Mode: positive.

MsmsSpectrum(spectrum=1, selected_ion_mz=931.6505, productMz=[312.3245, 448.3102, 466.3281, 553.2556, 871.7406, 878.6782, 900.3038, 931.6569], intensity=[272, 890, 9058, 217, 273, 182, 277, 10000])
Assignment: Probably LPE O-18:1, C23H48NO6P, as [2M+H]+. This ion alone may not settle the call. Elutes at 182 s.
Peak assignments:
931.6569 = C46H97N2O12P2+ (precursor)
466.3281 = C23H49NO6P+

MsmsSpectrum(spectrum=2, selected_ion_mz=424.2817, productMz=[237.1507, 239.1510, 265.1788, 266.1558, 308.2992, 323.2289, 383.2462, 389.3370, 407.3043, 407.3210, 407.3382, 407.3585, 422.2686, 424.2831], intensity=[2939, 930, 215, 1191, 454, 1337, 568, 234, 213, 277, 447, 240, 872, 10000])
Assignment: Best ion formula, uncertain: C27H38NO3+. This scan alone may not settle the call. Elutes at 183 s.
Peak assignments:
424.2831 = C27H38NO3+ (precursor)
383.2462 = C24H33NO3+•
265.1788 = C16H25O3+
239.1510 = C13H21NO3+•
237.1507 = C17H19N+•

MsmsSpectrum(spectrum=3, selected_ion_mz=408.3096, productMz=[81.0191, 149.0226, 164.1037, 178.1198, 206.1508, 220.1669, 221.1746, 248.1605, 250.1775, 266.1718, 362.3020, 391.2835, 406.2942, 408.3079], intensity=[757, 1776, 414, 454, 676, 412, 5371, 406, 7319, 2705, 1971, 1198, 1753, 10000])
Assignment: Ion formula C24H42NO4+; adduct and structure open. This scan alone may not settle the call. Elutes at 185 s.

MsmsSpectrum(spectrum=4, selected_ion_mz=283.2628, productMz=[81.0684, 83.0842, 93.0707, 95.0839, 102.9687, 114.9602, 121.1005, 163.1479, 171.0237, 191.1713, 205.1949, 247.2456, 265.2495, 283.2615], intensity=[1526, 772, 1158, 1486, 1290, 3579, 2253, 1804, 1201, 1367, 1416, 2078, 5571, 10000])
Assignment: Ion formula C18H35O2+; adduct and structure open. Elutes at 188 s.

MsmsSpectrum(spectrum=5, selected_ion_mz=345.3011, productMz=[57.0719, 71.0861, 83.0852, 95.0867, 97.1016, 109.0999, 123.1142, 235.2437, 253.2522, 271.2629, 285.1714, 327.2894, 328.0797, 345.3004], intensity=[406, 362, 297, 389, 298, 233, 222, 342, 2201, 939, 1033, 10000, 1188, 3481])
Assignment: Tentatively the lipid MG 17:0 (C20H40O4, [M+H]+). Elutes at 188 s.
Peak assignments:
345.3004 = C20H41O4+ (precursor)
327.2894 = C20H39O3+ loss of H2O
271.2629 = C17H35O2+ loss of C3H6O2
253.2522 = C17H33O+ loss of C3H8O3

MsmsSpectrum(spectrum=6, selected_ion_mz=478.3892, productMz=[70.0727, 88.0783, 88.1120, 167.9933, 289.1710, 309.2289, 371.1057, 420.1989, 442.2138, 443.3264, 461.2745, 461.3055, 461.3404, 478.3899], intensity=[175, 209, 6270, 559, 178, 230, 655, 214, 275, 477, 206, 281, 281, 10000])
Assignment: Ion formula C29H52NO4+; adduct and structure open. This scan alone may not settle the call. Elutes at 189 s.
Peak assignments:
478.3899 = C29H52NO4+ (precursor)
88.1120 = C5H14N+

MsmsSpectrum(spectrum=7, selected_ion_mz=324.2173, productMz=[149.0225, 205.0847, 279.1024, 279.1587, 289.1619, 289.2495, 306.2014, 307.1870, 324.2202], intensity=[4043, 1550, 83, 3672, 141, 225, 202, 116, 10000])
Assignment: Ranked ion formulas (unconfirmed): C18H30NO4+ 0.73. Under C18H30NO4+: fragments: 279.1587 C16H23O4+, 149.0225 C8H5O3+. Losses from the precursor: C2H7N to 279.1587. Elutes at 190 s.

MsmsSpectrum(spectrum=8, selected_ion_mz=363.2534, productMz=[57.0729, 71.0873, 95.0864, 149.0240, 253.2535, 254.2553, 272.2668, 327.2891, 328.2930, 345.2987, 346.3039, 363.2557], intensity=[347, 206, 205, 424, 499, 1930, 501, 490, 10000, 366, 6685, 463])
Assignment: Best ion formula, uncertain: C22H35O4+. Much of the strong signal is not assigned to this ion. Elutes at 190 s.

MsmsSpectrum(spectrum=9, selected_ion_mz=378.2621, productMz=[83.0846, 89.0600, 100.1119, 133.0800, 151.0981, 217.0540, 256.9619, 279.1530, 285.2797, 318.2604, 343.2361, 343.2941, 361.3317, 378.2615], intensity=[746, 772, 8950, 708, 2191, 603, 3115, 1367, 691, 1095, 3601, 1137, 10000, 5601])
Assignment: Best ion formula, uncertain: C22H36NO4+. This scan alone may not settle the call. Elutes at 191 s.

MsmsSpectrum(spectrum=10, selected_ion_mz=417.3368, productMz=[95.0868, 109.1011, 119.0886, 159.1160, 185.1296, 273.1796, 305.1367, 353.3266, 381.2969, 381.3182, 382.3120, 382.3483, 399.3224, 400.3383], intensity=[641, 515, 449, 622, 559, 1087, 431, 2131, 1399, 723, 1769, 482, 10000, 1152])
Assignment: Best ion formula, uncertain: C27H45O3+. This scan alone may not settle the call. Elutes at 193 s.

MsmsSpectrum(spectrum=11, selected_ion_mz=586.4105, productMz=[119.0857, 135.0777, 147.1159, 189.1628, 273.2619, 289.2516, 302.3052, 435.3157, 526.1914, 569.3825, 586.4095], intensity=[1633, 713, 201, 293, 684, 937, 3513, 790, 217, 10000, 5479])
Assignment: Ranked ion formulas (unconfirmed): C35H56NO6+ 0.67. The first would be C35H52O6 as [M+NH4]+. Under C35H56NO6+: main product ions: 569.3825 C35H53O6+, 302.3052 C18H40NO2+, 289.2516 C20H33O+, 119.0857 C9H11+. Losses from the precursor: NH3 to 569.3825. Elutes at 193 s.

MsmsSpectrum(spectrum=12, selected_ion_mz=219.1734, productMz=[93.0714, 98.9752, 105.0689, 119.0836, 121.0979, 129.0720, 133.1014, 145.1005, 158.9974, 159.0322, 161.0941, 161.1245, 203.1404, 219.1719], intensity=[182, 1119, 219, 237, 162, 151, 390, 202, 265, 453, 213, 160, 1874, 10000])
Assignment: By mass alone: 145.1005 C11H13+, 133.1014 C10H13+. Elutes at 195 s.

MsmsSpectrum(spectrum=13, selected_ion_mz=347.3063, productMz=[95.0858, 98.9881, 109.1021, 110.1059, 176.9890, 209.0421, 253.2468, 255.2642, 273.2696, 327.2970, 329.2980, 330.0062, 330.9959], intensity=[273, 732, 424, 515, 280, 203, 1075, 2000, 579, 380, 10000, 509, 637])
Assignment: Best ion formula, uncertain: C22H39N2O+. This scan alone may not settle the call. Elutes at 196 s.

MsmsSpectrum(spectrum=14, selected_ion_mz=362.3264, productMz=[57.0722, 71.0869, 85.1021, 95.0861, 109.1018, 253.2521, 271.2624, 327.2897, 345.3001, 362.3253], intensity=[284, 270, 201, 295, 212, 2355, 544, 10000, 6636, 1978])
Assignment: Probably MG 17:0, C20H40O4, as [M+NH4]+. Elutes at 200 s.
Peak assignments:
362.3253 = C20H44NO4+ (precursor)
345.3001 = C20H41O4+ loss of NH3
327.2897 = C20H39O3+ loss of H2O + NH3
271.2624 = C17H35O2+ loss of C3H9NO2
253.2521 = C17H33O+

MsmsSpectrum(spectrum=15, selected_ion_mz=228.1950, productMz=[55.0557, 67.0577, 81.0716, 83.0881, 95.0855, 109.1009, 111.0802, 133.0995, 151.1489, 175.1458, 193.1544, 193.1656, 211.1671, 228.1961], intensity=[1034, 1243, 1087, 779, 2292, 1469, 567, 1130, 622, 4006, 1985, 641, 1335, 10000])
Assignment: Ion formula C13H26NO2+; adduct and structure open. This scan alone may not settle the call. Elutes at 200 s.

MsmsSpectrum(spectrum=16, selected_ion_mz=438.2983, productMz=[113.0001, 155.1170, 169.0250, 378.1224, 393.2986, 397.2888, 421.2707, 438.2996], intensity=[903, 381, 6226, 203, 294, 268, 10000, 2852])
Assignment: Ranked ion formulas (unconfirmed): C21H45NO6P+ 0.45. Losses from the precursor: NH3 to 421.2707. Elutes at 201 s.

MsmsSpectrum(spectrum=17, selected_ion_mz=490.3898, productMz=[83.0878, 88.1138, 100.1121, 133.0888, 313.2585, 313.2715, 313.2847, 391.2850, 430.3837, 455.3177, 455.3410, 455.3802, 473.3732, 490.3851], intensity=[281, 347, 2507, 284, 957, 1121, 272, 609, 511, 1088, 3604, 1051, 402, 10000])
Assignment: Best ion formula, uncertain: C30H52NO4+. This scan alone may not settle the call. Elutes at 202 s.

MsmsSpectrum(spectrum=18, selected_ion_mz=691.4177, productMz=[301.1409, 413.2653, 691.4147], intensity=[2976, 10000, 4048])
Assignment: Ion formula C40H60NaO8+; adduct and structure open. This scan alone may not settle the call. Elutes at 202 s.
Peak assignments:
691.4147 = C40H60NaO8+ (precursor)
413.2653 = C24H38NaO4+
301.1409 = C16H22NaO4+

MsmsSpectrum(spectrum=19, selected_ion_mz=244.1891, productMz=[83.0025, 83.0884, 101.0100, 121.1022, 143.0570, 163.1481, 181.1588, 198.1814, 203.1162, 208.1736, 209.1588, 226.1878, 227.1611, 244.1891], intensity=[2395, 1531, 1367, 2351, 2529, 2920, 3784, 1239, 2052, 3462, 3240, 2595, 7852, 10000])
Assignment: Ion formula C13H26NO3+; adduct and structure open. This scan alone may not settle the call. Elutes at 203 s.

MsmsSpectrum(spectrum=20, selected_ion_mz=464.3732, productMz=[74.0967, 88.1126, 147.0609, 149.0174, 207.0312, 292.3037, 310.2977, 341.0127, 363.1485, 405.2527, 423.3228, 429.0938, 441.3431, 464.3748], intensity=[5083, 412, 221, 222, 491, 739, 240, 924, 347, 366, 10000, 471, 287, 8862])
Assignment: Best ion formula, uncertain: C28H50NO4+. This scan alone may not settle the call. Elutes at 204 s.

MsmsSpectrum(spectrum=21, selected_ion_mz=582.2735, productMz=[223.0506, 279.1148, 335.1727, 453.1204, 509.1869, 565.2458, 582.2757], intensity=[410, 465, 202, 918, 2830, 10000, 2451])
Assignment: Best ion formula, uncertain: C29H46NO7P2+. Elutes at 209 s.
Peak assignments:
582.2757 = C29H46NO7P2+ (precursor)
565.2458 = C29H43O7P2+ loss of NH3
509.1869 = C25H35O7P2+ loss of C4H11N
453.1204 = C21H27O7P2+
279.1148 = C15H20O3P+

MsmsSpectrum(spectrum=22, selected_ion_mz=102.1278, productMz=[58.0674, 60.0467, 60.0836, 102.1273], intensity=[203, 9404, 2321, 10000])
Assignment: Best ion formula, uncertain: C6H16N+. Elutes at 211 s.

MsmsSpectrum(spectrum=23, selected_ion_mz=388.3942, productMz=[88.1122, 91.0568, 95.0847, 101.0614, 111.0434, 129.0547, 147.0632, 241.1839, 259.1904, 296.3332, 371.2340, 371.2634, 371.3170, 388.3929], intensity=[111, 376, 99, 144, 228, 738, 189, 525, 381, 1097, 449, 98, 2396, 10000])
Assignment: Ion formula C27H50N+; adduct and structure open. Elutes at 211 s.

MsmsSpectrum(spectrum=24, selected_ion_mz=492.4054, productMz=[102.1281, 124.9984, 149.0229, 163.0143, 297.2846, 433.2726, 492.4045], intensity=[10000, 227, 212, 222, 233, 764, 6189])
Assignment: Best ion formula, uncertain: C30H54NO4+. This scan alone may not settle the call. Elutes at 212 s.
Peak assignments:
492.4045 = C30H54NO4+ (precursor)
102.1281 = C6H16N+

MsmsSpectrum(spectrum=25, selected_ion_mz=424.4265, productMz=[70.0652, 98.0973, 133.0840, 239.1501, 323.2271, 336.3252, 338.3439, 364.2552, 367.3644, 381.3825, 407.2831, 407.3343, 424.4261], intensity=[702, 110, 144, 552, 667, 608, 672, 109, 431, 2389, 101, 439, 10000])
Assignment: Ranked ion formulas (unconfirmed): C26H54N3O+ 0.13. By mass alone: 70.0652 C4H8N+. Possible markers: 70.0652 (proline immonium). Elutes at 219 s.

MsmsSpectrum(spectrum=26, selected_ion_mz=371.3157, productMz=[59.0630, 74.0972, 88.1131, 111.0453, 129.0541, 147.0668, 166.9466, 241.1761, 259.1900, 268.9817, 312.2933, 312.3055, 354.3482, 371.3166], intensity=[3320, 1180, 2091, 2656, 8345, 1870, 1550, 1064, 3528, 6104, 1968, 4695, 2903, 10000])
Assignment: Best ion formula, uncertain: C22H43O4+. This scan alone may not settle the call. Elutes at 221 s.

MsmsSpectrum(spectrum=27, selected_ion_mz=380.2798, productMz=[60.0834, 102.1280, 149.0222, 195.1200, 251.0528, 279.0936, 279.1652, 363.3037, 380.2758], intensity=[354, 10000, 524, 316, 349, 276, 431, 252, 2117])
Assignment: Ranked ion formulas (unconfirmed): C22H38NO4+ 0.71. The first would be C22H37NO4 as [M+H]+. Under C22H38NO4+: main product ions: 149.0222 C8H5O3+, 102.1280 C6H16N+. Elutes at 221 s.

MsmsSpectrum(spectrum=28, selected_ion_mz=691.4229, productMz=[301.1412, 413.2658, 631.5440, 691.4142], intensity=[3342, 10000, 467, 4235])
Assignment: Best ion formula, uncertain: C40H60NaO8+. Elutes at 223 s.
Peak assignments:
691.4142 = C40H60NaO8+ (precursor)
301.1412 = C16H22NaO4+

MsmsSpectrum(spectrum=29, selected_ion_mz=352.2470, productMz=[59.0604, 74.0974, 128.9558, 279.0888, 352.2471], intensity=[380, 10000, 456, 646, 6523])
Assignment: Ion formula C20H34NO4+; adduct and structure open. This scan alone may not settle the call. Elutes at 226 s.
Peak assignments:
352.2471 = C20H34NO4+ (precursor)
74.0974 = C4H12N+

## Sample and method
Source: Mus musculus
Study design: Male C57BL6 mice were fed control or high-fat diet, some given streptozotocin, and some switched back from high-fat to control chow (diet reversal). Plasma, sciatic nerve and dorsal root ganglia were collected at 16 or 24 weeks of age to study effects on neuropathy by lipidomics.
Sample metadata: time: 16 weeks of age; strain: C57BL/6; treatment: control diet; material: sciatic nerve
Dataset: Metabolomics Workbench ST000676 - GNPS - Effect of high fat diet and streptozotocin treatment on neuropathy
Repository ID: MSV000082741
